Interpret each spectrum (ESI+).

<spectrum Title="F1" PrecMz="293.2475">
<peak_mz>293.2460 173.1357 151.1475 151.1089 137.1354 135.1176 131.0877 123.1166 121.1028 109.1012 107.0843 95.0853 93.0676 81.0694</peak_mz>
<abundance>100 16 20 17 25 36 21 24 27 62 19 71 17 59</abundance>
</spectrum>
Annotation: By mass alone: 135.1176 C10H15+, 123.1166 C9H15+, 109.1012 C8H13+, 95.0853 C7H11+, 81.0694 C6H9+. Formula: undetermined. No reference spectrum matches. Observed at 8.9 min.

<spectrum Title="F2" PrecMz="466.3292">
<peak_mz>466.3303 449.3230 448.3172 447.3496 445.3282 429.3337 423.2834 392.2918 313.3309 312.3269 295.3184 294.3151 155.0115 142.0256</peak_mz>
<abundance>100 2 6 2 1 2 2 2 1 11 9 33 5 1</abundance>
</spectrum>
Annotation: Tentatively the lipid LPE O-18:1 (C23H48NO6P, [M+H]+). A better scan would help confirm this. Confidence 0.69. Observed at 8.9 min.
Peak formulas, by exact mass: 448.3172 C23H47NO5P+ (loss of H2O); 392.2918 C20H43NO4P+ (loss of C3H6O2); 312.3269 C20H42NO+; 294.3151 C20H40N+; 155.0115 C3H8O5P+; 142.0256 C2H9NO4P+

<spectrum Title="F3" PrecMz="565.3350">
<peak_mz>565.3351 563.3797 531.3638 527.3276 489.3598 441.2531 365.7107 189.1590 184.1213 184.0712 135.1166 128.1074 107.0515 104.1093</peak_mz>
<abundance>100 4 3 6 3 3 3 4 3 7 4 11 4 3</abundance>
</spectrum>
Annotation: By mass alone: 135.1166 C10H15+, 128.1074 C7H14NO+. Formula: undetermined. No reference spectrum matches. Observed at 8.9 min.

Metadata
Source: Homo sapiens
MS platform: maXis 4G
Preparation in this study: Plasma extracted with the blood plasma SOP; analysed by untargeted LC-MS/MS on a maXis 4G QTOF.
Study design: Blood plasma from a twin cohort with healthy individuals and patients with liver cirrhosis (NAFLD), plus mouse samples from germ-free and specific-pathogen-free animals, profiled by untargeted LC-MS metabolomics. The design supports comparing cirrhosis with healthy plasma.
Material: blood plasma
Clinical group: healthy
Study: Nobel twin study blood plasma
